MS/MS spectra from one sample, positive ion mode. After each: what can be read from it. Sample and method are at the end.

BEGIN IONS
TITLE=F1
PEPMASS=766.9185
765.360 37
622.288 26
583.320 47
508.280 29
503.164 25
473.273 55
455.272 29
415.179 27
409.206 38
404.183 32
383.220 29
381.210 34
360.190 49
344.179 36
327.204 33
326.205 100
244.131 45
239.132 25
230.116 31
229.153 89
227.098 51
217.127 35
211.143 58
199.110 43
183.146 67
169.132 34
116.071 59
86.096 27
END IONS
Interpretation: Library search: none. No formula scored well. Low-mass fragments fit 116.071 C5H10NO2+, 86.096 C5H12N+. Often a marker: 86.096 (leucine or isoleucine immonium); isomers are possible. Observed at 4.6 min.

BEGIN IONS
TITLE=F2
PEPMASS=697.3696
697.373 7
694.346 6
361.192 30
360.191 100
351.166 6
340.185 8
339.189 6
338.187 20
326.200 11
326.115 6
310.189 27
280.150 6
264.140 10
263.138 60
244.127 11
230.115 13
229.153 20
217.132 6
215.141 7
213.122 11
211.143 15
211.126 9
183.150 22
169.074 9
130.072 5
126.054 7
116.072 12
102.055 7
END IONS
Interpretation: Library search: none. No formula scored well. Low-mass fragments fit 116.072 C5H10NO2+, 102.055 C4H8NO2+. Observed at 4.6 min.

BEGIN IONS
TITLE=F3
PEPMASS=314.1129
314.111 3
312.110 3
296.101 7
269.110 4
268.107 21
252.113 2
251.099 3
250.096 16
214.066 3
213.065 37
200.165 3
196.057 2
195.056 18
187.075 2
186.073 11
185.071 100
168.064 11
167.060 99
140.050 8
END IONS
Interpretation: [M+H]+ of C16H15N3O4; best candidate, uncertain: CC(O)C(NC(=O)c1cc2c(cn1)[nH]c1ccccc12)C(=O)O. Confidence 0.61. Observed at 4.6 min.
Fragment ions: 314.111 C16H16N3O4+ (precursor); 296.101 C16H14N3O3+ (loss of H2O); 268.107 C15H14N3O2+ (loss of CH2O2); 250.096 C15H12N3O+ (loss of CH2O2 + H2O); 213.065 C12H9N2O2+; 195.056 C12H7N2O+; 185.071 C11H9N2O+; 167.060 C11H7N2+; 140.050 C10H6N+
Possible structures for C16H15N3O4 [M+H]+ (probability): 0.61 CC(O)C(NC(=O)c1cc2c(cn1)[nH]c1ccccc12)C(=O)O; 0.04 CC(O)C(NC(=O)c1nccc2c1[nH]c1ccccc12)C(=O)O (in silico); 0.35 not listed

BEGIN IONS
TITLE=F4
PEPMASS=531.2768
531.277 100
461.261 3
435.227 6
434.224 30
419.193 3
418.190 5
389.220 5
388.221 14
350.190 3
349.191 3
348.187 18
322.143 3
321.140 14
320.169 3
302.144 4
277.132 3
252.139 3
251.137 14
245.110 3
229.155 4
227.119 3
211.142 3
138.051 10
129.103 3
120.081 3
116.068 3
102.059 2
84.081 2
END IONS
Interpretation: C25H40N4NaO7+; most likely C25H40N4O7 as [M+Na]+. No structure assigned. This scan alone may not settle the call. Confidence 0.90. Observed at 4.6 min.
Fragment ions: 531.277 C25H40N4NaO7+ (precursor); 227.119 C14H15N2O+; 129.103 C6H13N2O+; 120.081 C8H10N+; 84.081 C5H10N+

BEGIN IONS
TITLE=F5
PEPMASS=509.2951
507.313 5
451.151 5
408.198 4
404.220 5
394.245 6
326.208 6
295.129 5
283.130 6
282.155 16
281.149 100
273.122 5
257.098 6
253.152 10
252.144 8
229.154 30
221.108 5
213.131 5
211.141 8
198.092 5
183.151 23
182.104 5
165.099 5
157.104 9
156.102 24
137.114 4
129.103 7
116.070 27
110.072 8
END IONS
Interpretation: C25H41N4O7+; most likely C25H40N4O7 as [M+H]+. No structure assigned. This scan alone may not settle the call. Confidence 0.86. Observed at 4.6 min.
Fragment ions: 408.198 C21H30NO7+; 404.220 C21H30N3O5+; 295.129 C14H19N2O5+; 283.130 C13H19N2O5+; 257.098 C19H13O+; 252.144 C10H22NO6+; 229.154 C11H21N2O3+; 221.108 C15H13N2+; 211.141 C6H19N4O4+; 198.092 C13H12NO+; 183.151 C10H19N2O+; 182.104 C6H16NO5+; 165.099 C4H13N4O3+; 156.102 C8H14NO2+; 129.103 C6H13N2O+; 116.070 C5H10NO2+; 110.072 C5H8N3+

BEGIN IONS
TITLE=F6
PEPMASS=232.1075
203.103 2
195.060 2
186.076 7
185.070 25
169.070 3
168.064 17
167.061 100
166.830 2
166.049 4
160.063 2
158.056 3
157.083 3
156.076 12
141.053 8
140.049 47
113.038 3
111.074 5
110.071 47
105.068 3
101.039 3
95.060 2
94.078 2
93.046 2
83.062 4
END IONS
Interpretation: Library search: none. Ranked ion formulas (unconfirmed): C12H14N3O2+ (score 0.73, explains 69%). The first would be C12H13N3O2 as [M+H]+. Under C12H14N3O2+: peaks explained: 185.070 C11H9N2O+, 167.061 C11H7N2+, 156.076 C6H10N3O2+, 140.049 C10H6N+, 110.071 C5H8N3+, 83.062 C4H7N2+. Observed at 4.7 min.

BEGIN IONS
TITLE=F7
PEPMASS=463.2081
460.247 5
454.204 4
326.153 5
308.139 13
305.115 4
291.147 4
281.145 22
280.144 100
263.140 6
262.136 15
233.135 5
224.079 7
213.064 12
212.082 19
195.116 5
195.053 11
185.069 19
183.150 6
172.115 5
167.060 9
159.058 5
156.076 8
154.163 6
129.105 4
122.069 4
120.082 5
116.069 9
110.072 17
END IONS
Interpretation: C24H27N6O4+; most likely C24H26N6O4 as [M+H]+. No structure assigned. Confidence 0.71. Observed at 4.7 min.
Fragment ions: 262.136 C17H16N3+; 224.079 C8H10N5O3+; 212.082 C12H10N3O+; 195.116 C15H15+; 183.150 C10H19N2O+; 167.060 C11H7N2+; 156.076 C6H10N3O2+; 120.082 C8H10N+; 110.072 C5H8N3+

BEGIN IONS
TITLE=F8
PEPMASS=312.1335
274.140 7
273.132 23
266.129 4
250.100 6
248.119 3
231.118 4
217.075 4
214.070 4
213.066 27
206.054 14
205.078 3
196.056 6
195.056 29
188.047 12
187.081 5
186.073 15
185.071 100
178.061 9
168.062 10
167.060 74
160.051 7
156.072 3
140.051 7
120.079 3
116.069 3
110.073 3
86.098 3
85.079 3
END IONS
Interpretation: [M+H]+ of C17H17N3O3; best candidate, uncertain: CC(C)C(NC(=O)c1cc2c(cn1)[nH]c1ccccc12)C(=O)O. Confidence 0.69. Observed at 4.7 min.
Fragment ions: 250.100 C15H12N3O+ (loss of C2H6O2); 213.066 C12H9N2O2+ (loss of C5H9NO); 206.054 C9H8N3O3+; 195.056 C12H7N2O+; 188.047 C9H6N3O2+; 185.071 C11H9N2O+; 178.061 C8H8N3O2+; 167.060 C11H7N2+; 160.051 C8H6N3O+; 140.051 C10H6N+
Possible structures for C17H17N3O3 [M+H]+ (probability): 0.69 CC(C)C(NC(=O)c1cc2c(cn1)[nH]c1ccccc12)C(=O)O; 0.31 not listed

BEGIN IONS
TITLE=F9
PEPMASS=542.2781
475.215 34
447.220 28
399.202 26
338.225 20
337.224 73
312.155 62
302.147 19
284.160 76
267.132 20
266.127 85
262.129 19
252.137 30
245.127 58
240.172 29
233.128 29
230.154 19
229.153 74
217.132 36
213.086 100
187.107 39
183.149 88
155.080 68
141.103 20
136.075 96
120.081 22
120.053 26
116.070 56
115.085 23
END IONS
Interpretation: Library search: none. No formula scored well. Low-mass fragments fit 116.070 C5H10NO2+. Observed at 4.7 min.

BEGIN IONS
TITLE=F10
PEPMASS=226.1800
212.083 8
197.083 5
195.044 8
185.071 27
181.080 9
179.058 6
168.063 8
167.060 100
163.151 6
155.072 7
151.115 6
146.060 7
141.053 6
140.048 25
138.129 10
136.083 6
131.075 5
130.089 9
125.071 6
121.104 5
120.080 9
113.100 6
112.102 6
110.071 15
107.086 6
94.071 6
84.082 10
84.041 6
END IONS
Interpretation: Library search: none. No formula scored well. Low-mass fragments fit 138.129 C9H16N+, 84.082 C5H10N+. Observed at 4.7 min.

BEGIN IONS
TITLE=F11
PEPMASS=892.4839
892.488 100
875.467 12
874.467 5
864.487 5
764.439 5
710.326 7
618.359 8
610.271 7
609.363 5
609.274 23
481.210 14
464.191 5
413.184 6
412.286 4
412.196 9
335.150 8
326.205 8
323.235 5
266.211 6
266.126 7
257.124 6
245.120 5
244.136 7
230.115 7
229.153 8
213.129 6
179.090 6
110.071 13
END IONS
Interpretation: Tentative composition C40H66N11O12+. Confidence 0.58. Observed at 4.9 min.
Fragment ions: 892.488 C40H66N11O12+ (precursor); 875.467 C40H63N10O12+ (loss of NH3); 110.071 C5H8N3+
Possible structures for C40H65N11O12 [M+H]+ (probability): 0.15 CCCCCCCCCCCC(=O)NC(C(=O)NCC(=O)NC(C)C(=O)NC1COC(=O)C(CCC(N)=O)NC(=O)C(CCC(N)=O)NC(=O)C(Cc2cnc[nH]2)NC1=O)C(C)O; 0.12 CC(C)CCCCCCCCC(=O)NC(C(=O)NCC(=O)NC(C)C(=O)NC1COC(=O)C(CCC(N)=O)NC(=O)C(CCC(N)=O)NC(=O)C(Cc2cnc[nH]2)NC1=O)C(C)O; 0.05 Kurstakin 3, CC(C)CCCCCCCCC(=O)NC(C(=O)NCC(=O)NC(C)C(=O)NC1COC(=O)C(CCC(N)=O)NC(=O)C(CCC(N)=O)NC(=O)C(Cc2ncc[nH]2)NC1=O)C(C)O; 0.04 Kurstakin 2, CCCCCCCCCCCC(=O)NC(C(=O)NCC(=O)NC(C)C(=O)NC1COC(=O)C(CCC(N)=O)NC(=O)C(CCC(N)=O)NC(=O)C(Cc2ncc[nH]2)NC1=O)C(C)O; 0.64 not listed

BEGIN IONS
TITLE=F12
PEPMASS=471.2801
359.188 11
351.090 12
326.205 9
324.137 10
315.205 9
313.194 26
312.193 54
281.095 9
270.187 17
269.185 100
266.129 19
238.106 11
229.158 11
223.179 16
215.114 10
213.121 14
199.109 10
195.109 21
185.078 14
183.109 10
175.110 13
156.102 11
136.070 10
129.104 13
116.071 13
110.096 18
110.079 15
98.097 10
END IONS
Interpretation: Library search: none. No formula scored well. Low-mass fragments fit 116.071 C5H10NO2+, 98.097 C6H12N+. Observed at 4.9 min.

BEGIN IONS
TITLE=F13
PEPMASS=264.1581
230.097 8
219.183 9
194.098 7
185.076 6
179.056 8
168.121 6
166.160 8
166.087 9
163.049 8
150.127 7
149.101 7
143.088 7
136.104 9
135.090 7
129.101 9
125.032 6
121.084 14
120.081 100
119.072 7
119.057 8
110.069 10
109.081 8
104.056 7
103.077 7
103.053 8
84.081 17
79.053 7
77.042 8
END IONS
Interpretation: C15H22NO3+; most likely C15H21NO3 as [M+H]+. No structure assigned. Confidence 0.84. Observed at 4.9 min.
Fragment ions: 194.098 C14H12N+ (loss of CH10O3); 166.160 C11H20N+ (loss of C4H2O3); 166.087 C9H12NO2+ (loss of C6H10O); 150.127 C10H16N+; 120.081 C8H10N+; 119.072 C5H11O3+; 103.077 C5H11O2+; 103.053 C8H7+; 84.081 C5H10N+; 79.053 C6H7+
Possible structures for C15H21NO3 [M+H]+ (probability): 0.20 Phe-C6:0, CCCCCC(=O)NC(Cc1ccccc1)C(=O)O; 0.17 2-(4-methylpentanoylamino)-3-phenylpropanoic acid, CC(C)CCC(=O)NC(Cc1ccccc1)C(=O)O; 0.63 not listed

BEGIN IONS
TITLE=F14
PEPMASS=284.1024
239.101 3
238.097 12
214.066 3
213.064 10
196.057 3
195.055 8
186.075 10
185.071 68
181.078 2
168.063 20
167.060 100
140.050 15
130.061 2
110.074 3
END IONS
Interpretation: [M+H]+ of C15H13N3O3; best candidate, uncertain: 2-(9H-pyrido[3,4-b]indole-3-carbonylamino)propanoic acid, CC(NC(=O)c1cc2c(cn1)[nH]c1ccccc12)C(=O)O. Confidence 0.50. Observed at 5.0 min.
Fragment ions: 238.097 C14H12N3O+ (loss of CH2O2); 213.064 C12H9N2O2+ (loss of C3H5NO); 195.055 C12H7N2O+ (loss of C3H7NO2); 185.071 C11H9N2O+ (loss of C4H5NO2); 167.060 C11H7N2+; 140.050 C10H6N+
Possible structures for C15H13N3O3 [M+H]+ (probability): 0.50 2-(9H-pyrido[3,4-b]indole-3-carbonylamino)propanoic acid, CC(NC(=O)c1cc2c(cn1)[nH]c1ccccc12)C(=O)O; 0.08 CC(NC(=O)c1nccc2c1[nH]c1ccccc12)C(=O)O (in silico); 0.42 not listed

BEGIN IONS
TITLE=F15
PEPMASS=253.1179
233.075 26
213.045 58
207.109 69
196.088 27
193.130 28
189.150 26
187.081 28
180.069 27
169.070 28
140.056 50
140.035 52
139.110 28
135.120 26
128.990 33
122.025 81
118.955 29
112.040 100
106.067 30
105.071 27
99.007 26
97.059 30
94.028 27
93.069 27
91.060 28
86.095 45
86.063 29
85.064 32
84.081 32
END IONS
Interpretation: Tentative composition C12H17N2O4+. Observed at 5.0 min.

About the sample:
Source given for the study: environmental samples
Instrument: maXis
Study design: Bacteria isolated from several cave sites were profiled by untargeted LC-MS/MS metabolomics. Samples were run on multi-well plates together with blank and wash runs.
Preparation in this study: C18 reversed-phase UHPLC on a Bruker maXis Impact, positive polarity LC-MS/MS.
Material: bacterial isolate
Setting: cave
Project: Cave Bacteria Metabolic Profiling
Repository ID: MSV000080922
